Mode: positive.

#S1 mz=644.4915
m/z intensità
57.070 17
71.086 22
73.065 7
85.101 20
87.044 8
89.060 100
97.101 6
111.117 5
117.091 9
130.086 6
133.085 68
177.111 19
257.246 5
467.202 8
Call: Low-mass fragments fit 111.117 C8H15+, 97.101 C7H13+, 89.060 C4H9O2+, 87.044 C4H7O2+, 85.101 C6H13+, 73.065 C4H9O+, 71.086 C5H11+, 57.070 C4H9+. Elutes at 20.1 min.

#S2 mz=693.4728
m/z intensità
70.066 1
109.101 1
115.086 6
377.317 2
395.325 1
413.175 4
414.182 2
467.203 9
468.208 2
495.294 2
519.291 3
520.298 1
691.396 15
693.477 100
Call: Low-mass fragments fit 115.086 C5H11N2O+, 70.066 C4H8N+. Elutes at 20.1 min.

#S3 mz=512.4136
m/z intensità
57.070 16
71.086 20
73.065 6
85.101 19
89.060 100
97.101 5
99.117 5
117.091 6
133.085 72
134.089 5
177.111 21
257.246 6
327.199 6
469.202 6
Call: Low-mass fragments fit 99.117 C7H15+, 89.060 C4H9O2+, 85.101 C6H13+, 73.065 C4H9O+, 71.086 C5H11+, 57.070 C4H9+. Elutes at 20.2 min.

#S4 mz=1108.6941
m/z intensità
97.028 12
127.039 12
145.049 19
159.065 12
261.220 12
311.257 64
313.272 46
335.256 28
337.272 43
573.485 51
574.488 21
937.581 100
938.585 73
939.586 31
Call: No confident match or formula. Elutes at 20.9 min.

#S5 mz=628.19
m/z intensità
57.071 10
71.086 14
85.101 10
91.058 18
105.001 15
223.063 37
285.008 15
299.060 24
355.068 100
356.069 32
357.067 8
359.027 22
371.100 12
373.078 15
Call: Reads as siloxane background ion. Estimated probability 0.95. Elutes at 20.8 min.

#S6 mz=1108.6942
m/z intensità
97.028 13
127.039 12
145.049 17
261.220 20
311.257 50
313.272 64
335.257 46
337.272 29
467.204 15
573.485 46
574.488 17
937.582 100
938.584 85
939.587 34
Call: Low-mass fragments fit 97.028 C5H5O2+. Elutes at 20.4 min.

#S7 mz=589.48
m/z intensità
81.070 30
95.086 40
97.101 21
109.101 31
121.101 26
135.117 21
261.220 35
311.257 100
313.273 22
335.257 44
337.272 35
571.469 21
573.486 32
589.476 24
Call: Low-mass fragments fit 135.117 C10H15+, 121.101 C9H13+, 109.101 C8H13+, 97.101 C7H13+, 95.086 C7H11+, 81.070 C6H9+. Elutes at 20.8 min.

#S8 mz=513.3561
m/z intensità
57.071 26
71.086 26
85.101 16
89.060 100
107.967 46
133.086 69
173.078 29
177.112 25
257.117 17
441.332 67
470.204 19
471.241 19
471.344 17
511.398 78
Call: Low-mass fragments fit 89.060 C4H9O2+, 85.101 C6H13+, 71.086 C5H11+, 57.071 C4H9+. Elutes at 20.4 min.

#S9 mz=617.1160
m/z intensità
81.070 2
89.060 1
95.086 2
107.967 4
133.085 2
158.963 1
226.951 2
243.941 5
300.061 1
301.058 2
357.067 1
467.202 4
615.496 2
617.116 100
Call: Low-mass fragments fit 95.086 C7H11+, 89.060 C4H9O2+, 81.070 C6H9+. Elutes at 20.9 min.

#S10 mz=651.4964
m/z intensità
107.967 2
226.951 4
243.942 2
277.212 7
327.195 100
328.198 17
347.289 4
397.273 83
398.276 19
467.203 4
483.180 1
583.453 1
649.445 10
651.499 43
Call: Unknown. Elutes at 20.2 min.

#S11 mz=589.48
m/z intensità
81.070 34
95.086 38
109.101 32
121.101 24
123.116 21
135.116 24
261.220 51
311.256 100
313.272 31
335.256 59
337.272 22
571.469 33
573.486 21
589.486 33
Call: Low-mass fragments fit 123.116 C9H15+, 121.101 C9H13+, 109.101 C8H13+, 95.086 C7H11+, 81.070 C6H9+. Elutes at 20.3 min.

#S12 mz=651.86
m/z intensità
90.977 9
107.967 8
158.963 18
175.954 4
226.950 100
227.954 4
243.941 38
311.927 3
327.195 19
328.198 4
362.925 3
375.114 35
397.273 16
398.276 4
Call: Reads as inorganic or metal-containing ion. Estimated probability 0.80. Elutes at 21.2 min.

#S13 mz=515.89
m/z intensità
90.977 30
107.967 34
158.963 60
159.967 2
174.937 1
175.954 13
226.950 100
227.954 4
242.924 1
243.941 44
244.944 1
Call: Reads as inorganic or metal-containing ion. Estimated probability 0.80. Elutes at 21.1 min.

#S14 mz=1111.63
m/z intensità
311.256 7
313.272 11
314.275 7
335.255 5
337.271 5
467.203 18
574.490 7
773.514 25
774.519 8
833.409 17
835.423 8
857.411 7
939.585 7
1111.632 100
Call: Not annotated. Elutes at 20.1 min.

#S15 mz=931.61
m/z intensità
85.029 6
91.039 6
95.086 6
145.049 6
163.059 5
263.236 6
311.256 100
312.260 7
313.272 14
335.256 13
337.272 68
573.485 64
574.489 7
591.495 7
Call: Low-mass fragments fit 95.086 C7H11+, 91.039 C3H7O3+, 85.029 C4H5O2+. Elutes at 20.9 min.

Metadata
Organism: Nostoc punctiforme
Mass spectrometer: Q Exactive
Preparation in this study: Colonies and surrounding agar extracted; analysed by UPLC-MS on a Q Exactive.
Sample metadata: strain: ATCC 29133 (PCC 73102); genotype: wild type; extract: agar surrounding colonies
Data set: Nostoc punctiforme ATCC 29133
